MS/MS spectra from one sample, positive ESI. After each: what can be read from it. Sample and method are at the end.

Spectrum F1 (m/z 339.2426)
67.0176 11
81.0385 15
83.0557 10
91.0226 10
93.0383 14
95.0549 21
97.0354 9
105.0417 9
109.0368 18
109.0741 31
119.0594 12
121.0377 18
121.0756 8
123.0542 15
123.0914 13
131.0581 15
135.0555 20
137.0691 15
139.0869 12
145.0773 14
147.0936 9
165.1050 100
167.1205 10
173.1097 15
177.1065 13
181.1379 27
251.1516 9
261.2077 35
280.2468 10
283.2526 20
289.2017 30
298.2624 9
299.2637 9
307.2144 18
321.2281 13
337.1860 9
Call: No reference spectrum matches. No formula scored well. Losses from the precursor: CH4O to 307.2144. Fragments with one fitting formula: 139.0869 C7H11N2O+, 123.0914 C7H11N2+, 121.0756 C7H9N2+. Eluted at 333 s.

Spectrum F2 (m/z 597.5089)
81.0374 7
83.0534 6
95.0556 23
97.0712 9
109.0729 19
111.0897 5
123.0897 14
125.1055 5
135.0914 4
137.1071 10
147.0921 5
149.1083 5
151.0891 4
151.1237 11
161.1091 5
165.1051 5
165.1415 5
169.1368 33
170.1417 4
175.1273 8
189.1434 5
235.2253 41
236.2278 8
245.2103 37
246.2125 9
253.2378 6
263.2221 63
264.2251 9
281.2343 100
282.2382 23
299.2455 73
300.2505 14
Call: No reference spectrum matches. No formula scored well. Fragments with one fitting formula: 151.1237 C9H15N2+, 147.0921 C9H11N2+, 137.1071 C8H13N2+. Eluted at 338 s.

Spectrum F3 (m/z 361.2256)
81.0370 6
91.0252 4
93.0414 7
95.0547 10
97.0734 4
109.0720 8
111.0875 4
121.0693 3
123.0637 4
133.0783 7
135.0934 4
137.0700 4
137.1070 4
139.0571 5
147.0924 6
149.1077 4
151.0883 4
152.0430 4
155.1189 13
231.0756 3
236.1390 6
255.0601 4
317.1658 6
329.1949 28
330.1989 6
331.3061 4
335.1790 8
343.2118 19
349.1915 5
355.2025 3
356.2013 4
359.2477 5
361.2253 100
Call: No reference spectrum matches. No formula scored well. Fragments with one fitting formula: 149.1077 C9H13N2+, 137.1070 C8H13N2+. Eluted at 335 s.

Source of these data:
Organism or sample type: Amanita silvicola
MS platform: impact HD
Study design: Wild mushroom fruiting bodies collected at a regional mushroom festival were profiled by untargeted LC-MS/MS to catalogue their metabolites. Samples are many different species with no treatment groups; blanks and QC runs are included.
Sample: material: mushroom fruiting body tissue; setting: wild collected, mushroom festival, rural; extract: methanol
Data set: Mount Pisgah Mushrooms 2019 Samples
